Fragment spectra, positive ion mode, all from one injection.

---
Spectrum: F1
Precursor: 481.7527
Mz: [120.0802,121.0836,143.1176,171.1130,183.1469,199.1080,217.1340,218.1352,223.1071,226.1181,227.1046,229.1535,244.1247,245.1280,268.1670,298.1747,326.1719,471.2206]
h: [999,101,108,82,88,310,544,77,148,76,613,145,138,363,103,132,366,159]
Fragments with one fitting formula: 120.0802 C8H10N+. No confident formula. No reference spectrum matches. Retention 301 s.

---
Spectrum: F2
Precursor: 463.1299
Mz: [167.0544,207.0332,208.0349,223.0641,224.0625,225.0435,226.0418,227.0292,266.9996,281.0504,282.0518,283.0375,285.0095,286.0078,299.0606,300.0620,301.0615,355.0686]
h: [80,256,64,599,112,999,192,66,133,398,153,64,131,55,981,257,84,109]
No confident formula. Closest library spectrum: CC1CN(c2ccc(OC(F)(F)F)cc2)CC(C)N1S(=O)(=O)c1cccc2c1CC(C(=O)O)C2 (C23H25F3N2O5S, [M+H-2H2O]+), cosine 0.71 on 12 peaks; too weak to name it. Retention 388 s.

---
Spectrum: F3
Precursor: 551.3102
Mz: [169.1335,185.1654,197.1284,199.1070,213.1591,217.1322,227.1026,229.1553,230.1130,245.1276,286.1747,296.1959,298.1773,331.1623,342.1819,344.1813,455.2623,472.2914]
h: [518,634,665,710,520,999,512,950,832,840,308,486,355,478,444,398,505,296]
No confident formula. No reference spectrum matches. Retention 323 s.

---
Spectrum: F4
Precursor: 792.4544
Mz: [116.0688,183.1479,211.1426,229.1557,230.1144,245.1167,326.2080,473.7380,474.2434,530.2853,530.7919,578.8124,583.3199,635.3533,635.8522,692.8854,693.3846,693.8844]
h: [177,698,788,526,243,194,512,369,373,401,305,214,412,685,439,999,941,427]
Tentative composition C40H63N7NaO8+. Another ion of the same compound would help confirm this. Estimated probability 0.55. Retention 321 s.
Annotated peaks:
- 245.1167 C15H17O3+
- 211.1426 C11H19N2O2+
- 183.1479 C10H19N2O+

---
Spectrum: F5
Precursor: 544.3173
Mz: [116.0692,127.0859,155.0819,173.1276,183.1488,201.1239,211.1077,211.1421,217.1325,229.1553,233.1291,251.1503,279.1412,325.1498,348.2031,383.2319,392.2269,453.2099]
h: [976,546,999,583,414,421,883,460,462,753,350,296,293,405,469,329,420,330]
Fragments with one fitting formula: 116.0692 C5H10NO2+. No confident formula. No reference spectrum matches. Retention 320 s.

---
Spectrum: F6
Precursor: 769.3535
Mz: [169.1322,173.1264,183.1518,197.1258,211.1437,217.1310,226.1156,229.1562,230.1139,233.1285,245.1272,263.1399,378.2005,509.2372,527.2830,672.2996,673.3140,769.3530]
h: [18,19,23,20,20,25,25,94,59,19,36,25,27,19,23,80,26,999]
Ion C39H50N6NaO9+, likely [M+Na]+ of C39H50N6O9; structure open. Another ion of the same compound would help confirm this. Estimated probability 0.88. Retention 319 s.
Annotated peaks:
- 769.3530 precursor
- 169.1322 C9H17N2O+

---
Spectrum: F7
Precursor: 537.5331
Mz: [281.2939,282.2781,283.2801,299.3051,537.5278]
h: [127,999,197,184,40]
Tentatively N-[2-(hexadecanoylamino)ethyl]hexadecanamide, CCCCCCCCCCCCCCCC(=O)NCCNC(=O)CCCCCCCCCCCCCCC or a related isomer (C34H68N2O2, [M+H]+). Estimated probability 0.66. Retention 383 s.
Annotated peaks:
- 537.5278 precursor
- 299.3051 C18H39N2O+
- 282.2781 C18H36NO+
- 281.2939 C18H37N2+
Ranked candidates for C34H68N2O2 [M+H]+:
- N-[2-(hexadecanoylamino)ethyl]hexadecanamide, CCCCCCCCCCCCCCCC(=O)NCCNC(=O)CCCCCCCCCCCCCCC: 0.66
- none of these: 0.34

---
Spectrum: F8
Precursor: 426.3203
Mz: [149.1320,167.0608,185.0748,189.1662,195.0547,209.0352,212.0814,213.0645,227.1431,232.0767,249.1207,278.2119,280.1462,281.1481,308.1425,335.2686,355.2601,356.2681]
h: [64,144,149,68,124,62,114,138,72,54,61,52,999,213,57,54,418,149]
Tentative composition C24H44NO5+. Much of the strong signal is not assigned to this ion. Retention 364 s.

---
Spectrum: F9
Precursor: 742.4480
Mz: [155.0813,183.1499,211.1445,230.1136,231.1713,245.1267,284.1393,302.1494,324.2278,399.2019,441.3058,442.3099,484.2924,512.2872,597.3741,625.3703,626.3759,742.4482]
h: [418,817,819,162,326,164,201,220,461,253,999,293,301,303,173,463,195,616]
Tentatively CCC(C)C(NC(=O)C(NC(=O)C1CCCN1C(=O)C(Cc1ccccc1)NC(=O)C1CCCN1C(=O)CN)C(C)CC)C(=O)NC(C(=O)O)C(C)C or a related isomer (C38H59N7O8, [M+H]+). Likely class: Polypeptides. Estimated probability 0.52. Retention 311 s.
Annotated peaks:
- 742.4482 precursor
- 512.2872 C27H38N5O5+
- 484.2924 C26H38N5O4+
- 302.1494 C16H20N3O3+
- 245.1267 C14H17N2O2+
- 211.1445 C11H19N2O2+
- 183.1499 C10H19N2O+
- 155.0813 C7H11N2O2+
Ranked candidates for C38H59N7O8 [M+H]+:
- CCC(C)C(NC(=O)C(NC(=O)C1CCCN1C(=O)C(Cc1ccccc1)NC(=O)C1CCCN1C(=O)CN)C(C)CC)C(=O)NC(C(=O)O)C(C)C: 0.42
- CCC(C)C(NC(=O)C1CCCN1C(=O)C(Cc1ccccc1)NC(=O)C1CCCN1C(=O)CN)C(=O)NC(CC(C)C)C(=O)NC(C(=O)O)C(C)C: 0.12
- none of these: 0.46

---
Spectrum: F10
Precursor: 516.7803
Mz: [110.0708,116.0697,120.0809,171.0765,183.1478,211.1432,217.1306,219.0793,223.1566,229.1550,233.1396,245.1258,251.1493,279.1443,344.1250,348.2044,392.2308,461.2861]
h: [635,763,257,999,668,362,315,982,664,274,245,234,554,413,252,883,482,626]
Fragments with one fitting formula: 120.0809 C8H10N+, 116.0697 C5H10NO2+. No confident formula. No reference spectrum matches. Retention 303 s.

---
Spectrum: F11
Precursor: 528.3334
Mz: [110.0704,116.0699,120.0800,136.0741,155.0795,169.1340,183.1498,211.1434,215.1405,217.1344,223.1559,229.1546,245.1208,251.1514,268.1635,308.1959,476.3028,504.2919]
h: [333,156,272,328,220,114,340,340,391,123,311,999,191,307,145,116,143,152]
Fragments with one fitting formula: 169.1340 C9H17N2O+, 120.0800 C8H10N+, 116.0699 C5H10NO2+. No confident formula. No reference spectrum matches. Retention 311 s.

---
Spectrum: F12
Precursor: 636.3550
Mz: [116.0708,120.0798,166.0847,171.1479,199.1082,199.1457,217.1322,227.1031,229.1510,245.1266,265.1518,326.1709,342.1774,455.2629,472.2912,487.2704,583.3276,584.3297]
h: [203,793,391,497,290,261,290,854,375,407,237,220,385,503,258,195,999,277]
Fragments with one fitting formula: 116.0708 C5H10NO2+. No confident formula. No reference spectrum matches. Retention 331 s.

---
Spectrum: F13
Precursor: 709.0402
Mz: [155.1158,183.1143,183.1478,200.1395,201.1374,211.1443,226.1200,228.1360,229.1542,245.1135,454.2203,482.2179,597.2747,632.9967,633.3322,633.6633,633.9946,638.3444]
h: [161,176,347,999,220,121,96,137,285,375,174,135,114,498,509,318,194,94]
No confident formula. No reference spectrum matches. Retention 339 s.

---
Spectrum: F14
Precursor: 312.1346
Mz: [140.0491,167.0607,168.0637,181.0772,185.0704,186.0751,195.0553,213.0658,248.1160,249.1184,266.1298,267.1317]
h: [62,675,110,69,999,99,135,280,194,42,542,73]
Tentatively CC(C)C(NC(=O)c1cc2c(cn1)[nH]c1ccccc12)C(=O)O (C17H17N3O3, [M+H]+). Estimated probability 0.58. Retention 368 s.
Annotated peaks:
- 266.1298 C16H16N3O+
- 248.1160 C16H14N3+
- 213.0658 C12H9N2O2+
- 195.0553 C12H7N2O+
- 185.0704 C11H9N2O+
- 167.0607 C11H7N2+
- 140.0491 C10H6N+
Ranked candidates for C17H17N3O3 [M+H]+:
- CC(C)C(NC(=O)c1cc2c(cn1)[nH]c1ccccc12)C(=O)O: 0.58
- CC(C)C(NC(=O)c1nccc2c1[nH]c1ccccc12)C(=O)O (in silico): 0.05
- none of these: 0.37

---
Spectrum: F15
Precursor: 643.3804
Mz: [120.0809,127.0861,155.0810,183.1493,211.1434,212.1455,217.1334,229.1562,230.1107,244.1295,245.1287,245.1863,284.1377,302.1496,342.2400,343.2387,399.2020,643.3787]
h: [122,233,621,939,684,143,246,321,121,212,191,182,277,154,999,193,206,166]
Tentatively CCC(C)C(NC(=O)C1CCCN1C(=O)C(Cc1ccccc1)NC(=O)C1CCCN1C(=O)CN)C(=O)NC(CC(C)C)C(=O)O or a related isomer (C33H50N6O7, [M+H]+). Likely class: Polypeptides. Estimated probability 0.51. Retention 301 s.
Annotated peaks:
- 643.3787 precursor
- 399.2020 C21H27N4O4+
- 302.1496 C16H20N3O3+
- 284.1377 C16H18N3O2+
- 245.1863 C12H25N2O3+
- 245.1287 C14H17N2O2+
- 217.1334 C13H17N2O+
- 211.1434 C11H19N2O2+
- 183.1493 C10H19N2O+
- 155.0810 C7H11N2O2+
- 127.0861 C6H11N2O+
- 120.0809 C8H10N+
Ranked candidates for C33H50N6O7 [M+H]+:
- CCC(C)C(NC(=O)C(NC(=O)C1CCCN1C(=O)C(Cc1ccccc1)NC(=O)C1CCCN1C(=O)CN)C(C)CC)C(=O)O: 0.09
- CCC(C)C(NC(=O)C1CCCN1C(=O)C(Cc1ccccc1)NC(=O)C1CCCN1C(=O)CN)C(=O)NC(CC(C)C)C(=O)O: 0.03
- none of these: 0.88

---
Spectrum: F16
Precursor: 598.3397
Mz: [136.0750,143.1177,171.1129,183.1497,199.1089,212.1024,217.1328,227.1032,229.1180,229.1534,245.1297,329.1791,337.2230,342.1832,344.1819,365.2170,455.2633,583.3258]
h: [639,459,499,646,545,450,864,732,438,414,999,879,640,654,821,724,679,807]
No confident formula. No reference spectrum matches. Retention 308 s.

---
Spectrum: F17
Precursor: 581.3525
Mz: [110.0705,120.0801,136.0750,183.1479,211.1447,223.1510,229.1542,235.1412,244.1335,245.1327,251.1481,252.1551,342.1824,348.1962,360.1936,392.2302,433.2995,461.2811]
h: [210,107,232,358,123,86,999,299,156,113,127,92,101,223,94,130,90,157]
Fragments with one fitting formula: 120.0801 C8H10N+. No confident formula. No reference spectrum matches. Retention 329 s.

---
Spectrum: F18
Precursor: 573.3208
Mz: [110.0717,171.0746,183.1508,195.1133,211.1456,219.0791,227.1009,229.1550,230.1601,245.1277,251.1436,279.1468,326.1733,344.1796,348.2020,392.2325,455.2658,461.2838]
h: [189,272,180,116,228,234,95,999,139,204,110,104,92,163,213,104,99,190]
Tentative composition C25H45N6O9+. The call may need more than this one scan. Estimated probability 0.67. Retention 330 s.
Annotated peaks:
- 455.2658 C18H39N4O9+
- 392.2325 C24H30N3O2+
- 344.1796 C15H26N3O6+
- 279.1468 C18H19N2O+
- 245.1277 C14H17N2O2+
- 229.1550 C11H21N2O3+
- 219.0791 C16H11O+
- 211.1456 C16H19+
- 195.1133 C10H15N2O2+
- 171.0746 C7H11N2O3+
- 110.0717 C5H8N3+

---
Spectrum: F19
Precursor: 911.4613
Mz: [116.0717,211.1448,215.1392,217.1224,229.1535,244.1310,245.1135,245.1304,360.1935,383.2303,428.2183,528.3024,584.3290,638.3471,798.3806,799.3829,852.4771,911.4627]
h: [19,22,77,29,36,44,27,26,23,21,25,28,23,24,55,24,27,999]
Ion C46H64N8NaO10+, likely [M+Na]+ of C46H64N8O10; structure open. Likely class: Carboxylic acids and derivatives. Another ion of the same compound would help confirm this. Estimated probability 0.86. Retention 304 s.
Annotated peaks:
- 911.4627 precursor
- 217.1224 C14H17O2+

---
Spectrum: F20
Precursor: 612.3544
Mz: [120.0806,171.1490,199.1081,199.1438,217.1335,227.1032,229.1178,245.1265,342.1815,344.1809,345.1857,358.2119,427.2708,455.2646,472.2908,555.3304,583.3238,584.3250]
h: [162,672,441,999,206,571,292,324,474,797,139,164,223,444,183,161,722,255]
Fragments with one fitting formula: 120.0806 C8H10N+. No confident formula. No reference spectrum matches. Retention 316 s.

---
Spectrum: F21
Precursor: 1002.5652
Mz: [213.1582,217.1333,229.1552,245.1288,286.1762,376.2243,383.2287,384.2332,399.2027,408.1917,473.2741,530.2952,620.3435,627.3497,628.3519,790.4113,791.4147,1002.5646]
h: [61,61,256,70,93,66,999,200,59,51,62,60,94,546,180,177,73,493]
Ion C52H76N9O11+, likely [M+H]+ of C52H75N9O11; structure open. Estimated probability 0.88. Retention 316 s.
Annotated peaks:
- 1002.5646 precursor
- 229.1552 C11H21N2O3+
- 217.1333 C13H17N2O+
- 213.1582 C11H21N2O2+

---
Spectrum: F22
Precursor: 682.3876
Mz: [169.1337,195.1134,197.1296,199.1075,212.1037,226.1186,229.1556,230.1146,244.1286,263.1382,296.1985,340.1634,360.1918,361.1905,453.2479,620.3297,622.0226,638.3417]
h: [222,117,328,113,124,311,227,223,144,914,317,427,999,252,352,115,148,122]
Fragments with one fitting formula: 169.1337 C9H17N2O+. No confident formula. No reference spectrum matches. Retention 329 s.

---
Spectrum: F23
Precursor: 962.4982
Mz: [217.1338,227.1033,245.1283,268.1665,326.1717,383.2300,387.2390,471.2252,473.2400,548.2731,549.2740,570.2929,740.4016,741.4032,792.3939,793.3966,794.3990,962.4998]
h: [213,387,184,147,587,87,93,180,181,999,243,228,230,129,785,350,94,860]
Ion C48H68N9O12+, likely [M+H]+ of C48H67N9O12; structure open. Likely class: Carboxylic acids and derivatives. Estimated probability 0.85. Retention 301 s.
Annotated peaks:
- 962.4998 precursor
- 217.1338 C13H17N2O+
Ranked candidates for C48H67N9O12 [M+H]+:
- CC(NC(=O)C(N)C(C)C)C(=O)N1CCCC1C(=O)NC(Cc1ccccc1)C(=O)N1CCCC1C(=O)NC(CCC(=O)O)C(=O)NC(C(=O)NC(Cc1ccccc1)C(=O)NCC(=O)O)C(C)C (in silico): 0.14
- none of these: 0.86

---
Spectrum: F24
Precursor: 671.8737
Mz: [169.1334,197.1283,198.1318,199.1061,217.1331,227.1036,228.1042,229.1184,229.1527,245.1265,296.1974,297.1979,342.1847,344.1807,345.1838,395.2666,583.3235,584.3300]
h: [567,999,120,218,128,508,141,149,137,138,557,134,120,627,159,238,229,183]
No confident formula. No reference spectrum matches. Retention 327 s.

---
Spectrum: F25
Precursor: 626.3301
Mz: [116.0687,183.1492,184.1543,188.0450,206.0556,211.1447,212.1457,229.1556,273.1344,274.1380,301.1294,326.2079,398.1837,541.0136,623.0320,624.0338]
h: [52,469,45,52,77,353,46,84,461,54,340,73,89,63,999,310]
Ion C31H44N7O7+, likely [M+H]+ of C31H43N7O7; structure open. Estimated probability 0.94. Retention 359 s.
Annotated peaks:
- 398.1837 C20H24N5O4+
- 273.1344 C14H17N4O2+
- 211.1447 C11H19N2O2+
- 206.0556 C9H8N3O3+
- 188.0450 C9H6N3O2+
- 183.1492 C10H19N2O+

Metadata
Source: Staphylococcus aureus
Instrument: impact
This injection: time: 0.5 h; medium: CA-MHB; method: positive polarity, MS2; strain: LAC
Project: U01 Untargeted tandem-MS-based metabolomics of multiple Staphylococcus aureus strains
